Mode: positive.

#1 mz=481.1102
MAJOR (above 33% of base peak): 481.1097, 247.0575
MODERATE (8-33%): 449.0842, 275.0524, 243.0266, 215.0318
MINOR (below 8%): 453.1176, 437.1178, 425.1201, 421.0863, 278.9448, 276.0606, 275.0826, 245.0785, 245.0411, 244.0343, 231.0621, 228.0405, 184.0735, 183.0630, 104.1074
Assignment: Ion C23H22NaO10+, likely [M+Na]+ of C23H22O10; structure open. Estimated probability 0.88. RT 5.2 min.
Peaks: 481.1097: precursor; 453.1176: C22H22NaO9+ loss of CO; 449.0842: C22H18NaO9+ loss of CH4O; 425.1201: C21H22NaO8+ loss of C2O2; 276.0606: C12H13NaO6+•; 275.0524: C12H12NaO6+; 247.0575: C11H12NaO5+; 243.0266: C11H8NaO5+; 215.0318: C10H8NaO4+

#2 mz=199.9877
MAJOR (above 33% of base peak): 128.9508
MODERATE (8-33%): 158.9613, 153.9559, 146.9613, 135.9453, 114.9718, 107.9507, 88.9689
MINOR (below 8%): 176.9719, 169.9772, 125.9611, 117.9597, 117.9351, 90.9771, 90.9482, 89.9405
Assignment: Reads as inorganic or metal-containing ion. Estimated probability 0.80. RT 5.3 min.

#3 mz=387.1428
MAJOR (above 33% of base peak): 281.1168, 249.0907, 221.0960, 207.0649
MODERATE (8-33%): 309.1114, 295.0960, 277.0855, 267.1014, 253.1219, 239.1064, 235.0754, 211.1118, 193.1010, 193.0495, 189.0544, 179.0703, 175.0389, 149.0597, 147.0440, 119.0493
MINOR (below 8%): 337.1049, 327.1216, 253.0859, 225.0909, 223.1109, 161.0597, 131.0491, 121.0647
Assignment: Ion C21H23O7+, likely [M+H]+ of C21H22O7; structure open. Estimated probability 0.70. RT 5.3 min.
Peaks: 295.0960: C18H15O4+ loss of C3H8O3; 281.1168: C18H17O3+ loss of C3H6O4; 277.0855: C18H13O3+ loss of C3H10O4; 267.1014: C17H15O3+ loss of C4H8O4; 253.1219: C17H17O2+ loss of C4H6O5; 253.0859: C16H13O3+ loss of C5H10O4; 249.0907: C17H13O2+ loss of C4H10O5; 239.1064: C16H15O2+ loss of C5H8O5; 235.0754: C16H11O2+ loss of C5H12O5; 225.0909: C15H13O2+ loss of C6H10O5; 221.0960: C16H13O+ loss of C5H10O6; 211.1118: C15H15O+ loss of C6H8O6; 207.0649: C11H11O4+ loss of C10H12O3; 193.1010: C15H13+ loss of C6H10O7; 193.0495: C10H9O4+ loss of C11H14O3; 189.0544: C11H9O3+ loss of C10H14O4; 179.0703: C10H11O3+; 175.0389: C10H7O3+; 161.0597: C10H9O2+; 149.0597: C9H9O2+; 147.0440: C9H7O2+; 131.0491: C9H7O+; 121.0647: C8H9O+; 119.0493: C8H7O+

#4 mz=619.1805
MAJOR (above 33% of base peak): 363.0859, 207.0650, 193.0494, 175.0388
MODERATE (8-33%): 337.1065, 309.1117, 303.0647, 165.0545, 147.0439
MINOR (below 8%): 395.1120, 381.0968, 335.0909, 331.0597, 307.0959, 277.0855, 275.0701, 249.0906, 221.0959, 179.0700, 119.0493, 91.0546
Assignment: Best ion formula, uncertain: C33H31O12+. Estimated probability 0.75. RT 5.2 min.
Peaks: 363.0859: C21H15O6+; 337.1065: C20H17O5+; 335.0909: C20H15O5+; 331.0597: C20H11O5+; 309.1117: C19H17O4+; 303.0647: C19H11O4+; 277.0855: C18H13O3+; 249.0906: C17H13O2+; 207.0650: C11H11O4+; 193.0494: C10H9O4+; 175.0388: C10H7O3+; 165.0545: C9H9O3+; 147.0439: C9H7O2+

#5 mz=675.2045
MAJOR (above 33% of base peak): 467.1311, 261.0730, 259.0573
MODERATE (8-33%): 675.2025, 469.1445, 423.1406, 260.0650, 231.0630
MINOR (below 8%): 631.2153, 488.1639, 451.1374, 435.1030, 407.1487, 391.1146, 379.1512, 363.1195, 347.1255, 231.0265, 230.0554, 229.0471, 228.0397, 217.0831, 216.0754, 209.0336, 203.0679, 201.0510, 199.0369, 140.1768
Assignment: Ion C34H36NaO13+, likely [M+Na]+ of C34H36O13; structure open. Estimated probability 0.88. RT 5.3 min.
Peaks: 675.2025: precursor; 469.1445: C32H21O4+; 467.1311: C23H24NaO9+; 391.1146: C21H20NaO6+; 379.1512: C21H24NaO5+; 261.0730: C12H14NaO5+; 259.0573: C12H12NaO5+; 231.0630: C11H12NaO4+; 229.0471: C11H10NaO4+; 217.0831: C11H14NaO3+; 203.0679: C10H12NaO3+; 199.0369: C10H8NaO3+

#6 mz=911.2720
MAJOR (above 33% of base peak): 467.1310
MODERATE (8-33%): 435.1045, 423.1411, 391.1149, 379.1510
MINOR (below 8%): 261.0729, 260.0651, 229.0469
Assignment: Best ion formula, uncertain: C46H48NaO18+. Estimated probability 0.81. RT 5.1 min.
Peaks: 467.1310: C23H24NaO9+; 435.1045: C22H20NaO8+; 423.1411: C22H24NaO7+; 391.1149: C21H20NaO6+; 379.1510: C21H24NaO5+; 261.0729: C12H14NaO5+

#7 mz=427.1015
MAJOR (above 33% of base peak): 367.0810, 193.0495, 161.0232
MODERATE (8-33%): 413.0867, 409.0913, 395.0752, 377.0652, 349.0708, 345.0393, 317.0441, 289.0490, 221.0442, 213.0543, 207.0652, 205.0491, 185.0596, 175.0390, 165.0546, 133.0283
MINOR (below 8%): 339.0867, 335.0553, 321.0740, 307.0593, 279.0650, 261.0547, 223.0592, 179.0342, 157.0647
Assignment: Losses from the precursor: H2O to 409.0913, CH4O to 395.0752, C2H4O2 to 367.0810. Small ions: 157.0647 C11H9O+. Tentative formulas, best first: C14H23N2O11S+ 0.30. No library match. RT 5.2 min.

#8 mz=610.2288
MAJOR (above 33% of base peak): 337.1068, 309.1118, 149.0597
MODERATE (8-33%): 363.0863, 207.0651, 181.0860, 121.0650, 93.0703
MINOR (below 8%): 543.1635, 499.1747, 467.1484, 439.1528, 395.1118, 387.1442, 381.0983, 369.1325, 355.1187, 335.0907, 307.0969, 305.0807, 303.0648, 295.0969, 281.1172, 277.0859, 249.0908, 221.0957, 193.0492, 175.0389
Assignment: Ion C32H36NO11+, likely [M+NH4]+ of C32H32O11; structure open. Estimated probability 0.76. RT 5.4 min.
Peaks: 499.1747: C30H27O7+ loss of C2H9NO4; 387.1442: C21H23O7+; 363.0863: C21H15O6+; 355.1187: C20H19O6+; 337.1068: C20H17O5+; 309.1118: C19H17O4+; 303.0648: C19H11O4+; 277.0859: C18H13O3+; 249.0908: C17H13O2+; 207.0651: C11H11O4+; 193.0492: C10H9O4+; 181.0860: C10H13O3+; 175.0389: C10H7O3+; 149.0597: C9H9O2+; 121.0650: C8H9O+; 93.0703: C7H9+

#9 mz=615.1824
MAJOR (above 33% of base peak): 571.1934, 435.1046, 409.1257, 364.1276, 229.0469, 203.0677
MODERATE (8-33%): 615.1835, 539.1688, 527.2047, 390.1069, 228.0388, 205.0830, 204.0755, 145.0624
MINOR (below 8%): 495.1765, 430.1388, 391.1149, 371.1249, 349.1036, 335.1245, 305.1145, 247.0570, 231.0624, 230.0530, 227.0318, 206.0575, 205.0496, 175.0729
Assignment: Ion C32H32NaO11+, likely [M+Na]+ of C32H32O11; structure open. Estimated probability 0.72. RT 5.2 min.
Peaks: 615.1835: precursor; 571.1934: C31H32NaO9+ loss of CO2; 539.1688: C30H28NaO8+ loss of C2H4O3; 527.2047: C30H32NaO7+ loss of C2O4; 435.1046: C22H20NaO8+ loss of C10H12O3; 409.1257: C21H22NaO7+; 391.1149: C21H20NaO6+; 390.1069: C21H19NaO6+•; 364.1276: C20H21NaO5+•; 231.0624: C11H12NaO4+; 229.0469: C11H10NaO4+; 228.0388: C11H9NaO4+•; 227.0318: C11H8NaO4+; 205.0830: C10H14NaO3+; 204.0755: C10H13NaO3+•; 203.0677: C10H12NaO3+; 145.0624: C8H10NaO+

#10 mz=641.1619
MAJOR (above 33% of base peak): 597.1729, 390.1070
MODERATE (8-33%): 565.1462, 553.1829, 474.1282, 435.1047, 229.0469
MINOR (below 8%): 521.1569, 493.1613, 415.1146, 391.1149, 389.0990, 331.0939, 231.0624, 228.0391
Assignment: Best ion formula, uncertain: C33H30NaO12+. This ion alone may not settle the call. Estimated probability 0.73. RT 5.2 min.
Peaks: 597.1729: C32H30NaO10+ loss of CO2; 565.1462: C31H26NaO9+ loss of C2H4O3; 553.1829: C31H30NaO8+ loss of C2O4; 521.1569: C30H26NaO7+ loss of C3H4O5; 435.1047: C22H20NaO8+; 390.1070: C21H19NaO6+•; 331.0939: C19H16NaO4+; 229.0469: C11H10NaO4+

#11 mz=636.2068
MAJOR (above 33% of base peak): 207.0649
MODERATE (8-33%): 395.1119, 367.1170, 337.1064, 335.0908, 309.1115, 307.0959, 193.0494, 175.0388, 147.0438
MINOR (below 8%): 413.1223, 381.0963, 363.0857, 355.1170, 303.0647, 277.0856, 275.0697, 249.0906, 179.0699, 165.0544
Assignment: Best ion formula, uncertain: C33H34NO12+. Estimated probability 0.78. RT 5.1 min.
Peaks: 395.1119: C22H19O7+; 367.1170: C21H19O6+; 363.0857: C21H15O6+; 355.1170: C20H19O6+; 337.1064: C20H17O5+; 335.0908: C20H15O5+; 207.0649: C11H11O4+; 193.0494: C10H9O4+; 175.0388: C10H7O3+; 165.0544: C9H9O3+; 147.0438: C9H7O2+

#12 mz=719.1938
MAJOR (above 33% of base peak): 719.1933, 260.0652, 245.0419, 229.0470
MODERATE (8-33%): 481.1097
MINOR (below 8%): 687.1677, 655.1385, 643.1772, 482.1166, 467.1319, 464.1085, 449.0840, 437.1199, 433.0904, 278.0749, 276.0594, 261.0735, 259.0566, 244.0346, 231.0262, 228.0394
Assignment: Ion C35H36NaO15+, likely [M+Na]+ of C35H36O15; structure open. This ion alone may not settle the call. Estimated probability 0.74. RT 5.2 min.
Peaks: 719.1933: precursor; 687.1677: C34H32NaO14+ loss of CH4O; 481.1097: C23H22NaO10+; 261.0735: C12H14NaO5+; 260.0652: C12H13NaO5+•; 245.0419: C11H10NaO5+; 229.0470: C11H10NaO4+

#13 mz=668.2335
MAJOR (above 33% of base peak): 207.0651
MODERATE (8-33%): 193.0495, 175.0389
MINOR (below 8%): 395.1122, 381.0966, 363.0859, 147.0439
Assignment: Best ion formula, uncertain: C34H38NO13+. Estimated probability 0.70. RT 5.3 min.
Peaks: 395.1122: C22H19O7+; 363.0859: C21H15O6+; 207.0651: C11H11O4+; 193.0495: C10H9O4+; 175.0389: C10H7O3+

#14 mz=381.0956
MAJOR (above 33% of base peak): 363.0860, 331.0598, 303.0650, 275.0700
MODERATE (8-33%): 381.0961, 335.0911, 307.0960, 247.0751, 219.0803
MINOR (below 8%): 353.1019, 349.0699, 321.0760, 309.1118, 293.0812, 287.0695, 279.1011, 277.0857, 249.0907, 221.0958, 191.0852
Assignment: Best ion formula, uncertain: C21H17O7+. Estimated probability 0.66. RT 5.1 min.
Peaks: 381.0961: precursor; 363.0860: C21H15O6+ loss of H2O; 353.1019: C20H17O6+ loss of CO; 335.0911: C20H15O5+ loss of CH2O2; 331.0598: C20H11O5+ loss of CH6O2; 321.0760: C19H13O5+ loss of C2H4O2; 309.1118: C19H17O4+ loss of C2O3; 307.0960: C19H15O4+ loss of C2H2O3; 303.0650: C19H11O4+ loss of C2H6O3; 277.0857: C18H13O3+ loss of C3H4O4; 275.0700: C18H11O3+ loss of C3H6O4; 249.0907: C17H13O2+ loss of C4H4O5; 247.0751: C17H11O2+ loss of C4H6O5; 221.0958: C16H13O+ loss of C5H4O6; 219.0803: C16H11O+ loss of C5H6O6; 191.0852: C15H11+ loss of C6H6O7

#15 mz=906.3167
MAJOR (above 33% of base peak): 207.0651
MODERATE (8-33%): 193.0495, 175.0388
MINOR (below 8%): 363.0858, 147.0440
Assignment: Best ion formula, uncertain: C46H52NO18+. This ion alone may not settle the call. Estimated probability 0.79. RT 5.1 min.
Peaks: 207.0651: C11H11O4+; 193.0495: C10H9O4+; 175.0388: C10H7O3+; 147.0440: C9H7O2+

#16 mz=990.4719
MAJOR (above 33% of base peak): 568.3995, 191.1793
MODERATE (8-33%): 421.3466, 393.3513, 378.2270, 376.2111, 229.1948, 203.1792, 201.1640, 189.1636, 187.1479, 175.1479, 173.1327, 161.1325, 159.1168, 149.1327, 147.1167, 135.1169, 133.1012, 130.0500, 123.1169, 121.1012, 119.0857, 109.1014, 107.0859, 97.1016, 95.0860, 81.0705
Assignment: Small ions: 173.1327 C13H17+, 161.1325 C12H17+, 159.1168 C12H15+, 149.1327 C11H17+, 147.1167 C11H15+, 135.1169 C10H15+, 133.1012 C10H13+, 130.0500 C5H8NO3+, 123.1169 C9H15+, 121.1012 C9H13+, 119.0857 C9H11+, 109.1014 C8H13+, 107.0859 C8H11+, 97.1016 C7H13+, 95.0860 C7H11+, 81.0705 C6H9+. No formula scored well. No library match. RT 5.2 min.

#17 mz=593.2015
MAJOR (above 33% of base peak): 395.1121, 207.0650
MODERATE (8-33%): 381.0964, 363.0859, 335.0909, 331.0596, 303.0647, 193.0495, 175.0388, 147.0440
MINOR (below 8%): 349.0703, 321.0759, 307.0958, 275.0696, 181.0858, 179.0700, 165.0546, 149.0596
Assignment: Best ion formula, uncertain: C32H33O11+. This ion alone may not settle the call. Estimated probability 0.72. RT 5.2 min.
Peaks: 395.1121: C22H19O7+ loss of C10H14O4; 381.0964: C21H17O7+; 363.0859: C21H15O6+; 335.0909: C20H15O5+; 331.0596: C20H11O5+; 303.0647: C19H11O4+; 207.0650: C11H11O4+; 193.0495: C10H9O4+; 175.0388: C10H7O3+; 165.0546: C9H9O3+; 149.0596: C9H9O2+; 147.0440: C9H7O2+

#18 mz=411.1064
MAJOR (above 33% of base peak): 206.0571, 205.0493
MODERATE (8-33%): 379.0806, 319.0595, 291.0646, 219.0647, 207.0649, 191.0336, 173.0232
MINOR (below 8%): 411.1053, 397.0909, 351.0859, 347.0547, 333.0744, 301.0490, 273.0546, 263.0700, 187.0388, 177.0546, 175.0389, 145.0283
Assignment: Best ion formula, uncertain: C22H19O8+. Estimated probability 0.52. RT 5.2 min.
Peaks: 411.1053: precursor; 379.0806: C21H15O7+ loss of CH4O; 351.0859: C20H15O6+ loss of C2H4O2; 347.0547: C20H11O6+ loss of C2H8O2; 263.0700: C17H11O3+ loss of C5H8O5; 219.0647: C12H11O4+ loss of C10H8O4; 207.0649: C11H11O4+; 206.0571: C11H10O4+•; 205.0493: C11H9O4+; 191.0336: C10H7O4+; 187.0388: C11H7O3+

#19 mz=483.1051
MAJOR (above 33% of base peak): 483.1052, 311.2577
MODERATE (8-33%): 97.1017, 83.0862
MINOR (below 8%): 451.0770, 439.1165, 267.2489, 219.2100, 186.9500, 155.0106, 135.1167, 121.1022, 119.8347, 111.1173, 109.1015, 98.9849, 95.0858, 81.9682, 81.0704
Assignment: Best ion formula, uncertain: C23H24KO9+. This ion alone may not settle the call. RT 5.1 min.

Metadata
Source: Stachytarpheta cayennensis
MS platform: Q Exactive
Preparation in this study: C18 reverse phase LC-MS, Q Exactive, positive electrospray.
Material: plant
Method: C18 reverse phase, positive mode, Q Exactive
Extract: methanol-water (4:1)
Latitude and longitude as deposited: 21.64 N, 158.06 W
Dataset: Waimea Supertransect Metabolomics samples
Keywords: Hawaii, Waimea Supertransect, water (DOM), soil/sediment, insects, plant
